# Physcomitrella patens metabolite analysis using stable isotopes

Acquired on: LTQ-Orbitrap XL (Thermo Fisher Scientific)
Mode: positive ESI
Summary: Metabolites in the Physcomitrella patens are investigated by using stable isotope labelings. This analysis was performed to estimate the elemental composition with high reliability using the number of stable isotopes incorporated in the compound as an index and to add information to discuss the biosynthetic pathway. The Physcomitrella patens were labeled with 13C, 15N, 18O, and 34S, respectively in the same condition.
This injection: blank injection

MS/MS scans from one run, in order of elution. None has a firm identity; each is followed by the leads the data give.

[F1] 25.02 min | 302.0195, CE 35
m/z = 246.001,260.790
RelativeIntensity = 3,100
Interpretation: Reads as inorganic or metal-containing ion. Confidence 0.65.

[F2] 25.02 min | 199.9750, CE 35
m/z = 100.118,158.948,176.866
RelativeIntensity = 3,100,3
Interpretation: Reads as inorganic or metal-containing ion. This scan alone may not settle the call. Confidence 0.78. The spectrum may be mixed.

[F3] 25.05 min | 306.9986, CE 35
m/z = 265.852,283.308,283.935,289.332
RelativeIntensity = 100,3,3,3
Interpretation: Reads as inorganic or metal-containing ion. Confidence 0.65.

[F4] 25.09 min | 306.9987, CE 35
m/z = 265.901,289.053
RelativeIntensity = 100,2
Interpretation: Reads as inorganic or metal-containing ion. This scan alone may not settle the call. Confidence 0.78.

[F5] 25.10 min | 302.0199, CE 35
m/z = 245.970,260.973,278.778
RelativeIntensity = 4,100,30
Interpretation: Reads as inorganic or metal-containing ion. Confidence 0.65.

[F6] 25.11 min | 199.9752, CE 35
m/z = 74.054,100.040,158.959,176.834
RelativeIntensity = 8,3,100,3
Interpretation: Reads as inorganic or metal-containing ion. Confidence 0.65. The spectrum may be mixed.

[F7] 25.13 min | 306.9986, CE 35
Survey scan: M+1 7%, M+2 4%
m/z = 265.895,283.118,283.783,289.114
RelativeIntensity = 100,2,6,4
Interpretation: Reads as inorganic or metal-containing ion. Confidence 0.65.

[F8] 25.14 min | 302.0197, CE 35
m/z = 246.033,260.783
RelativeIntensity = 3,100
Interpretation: Reads as inorganic or metal-containing ion. This scan alone may not settle the call. Confidence 0.78.

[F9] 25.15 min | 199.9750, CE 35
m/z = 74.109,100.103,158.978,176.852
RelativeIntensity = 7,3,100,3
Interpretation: Reads as inorganic or metal-containing ion. Confidence 0.65. The spectrum may be mixed.

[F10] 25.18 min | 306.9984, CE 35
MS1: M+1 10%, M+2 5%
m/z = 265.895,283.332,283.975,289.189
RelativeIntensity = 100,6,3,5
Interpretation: Reads as inorganic or metal-containing ion. Confidence 0.65.

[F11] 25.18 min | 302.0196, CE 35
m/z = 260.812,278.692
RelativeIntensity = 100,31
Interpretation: Reads as inorganic or metal-containing ion. Confidence 0.65.

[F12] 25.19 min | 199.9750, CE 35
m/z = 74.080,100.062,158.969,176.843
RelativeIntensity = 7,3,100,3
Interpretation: Reads as inorganic or metal-containing ion. Confidence 0.80. The spectrum may be mixed.

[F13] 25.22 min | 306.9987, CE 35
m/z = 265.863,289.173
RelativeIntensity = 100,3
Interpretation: Reads as inorganic or metal-containing ion. This scan alone may not settle the call. Confidence 0.78.

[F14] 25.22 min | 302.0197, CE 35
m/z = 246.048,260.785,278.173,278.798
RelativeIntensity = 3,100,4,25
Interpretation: Reads as inorganic or metal-containing ion. Confidence 0.80.

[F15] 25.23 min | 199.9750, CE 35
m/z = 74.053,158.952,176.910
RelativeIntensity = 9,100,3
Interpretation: Reads as inorganic or metal-containing ion. This scan alone may not settle the call. Confidence 0.78. The spectrum may be mixed.
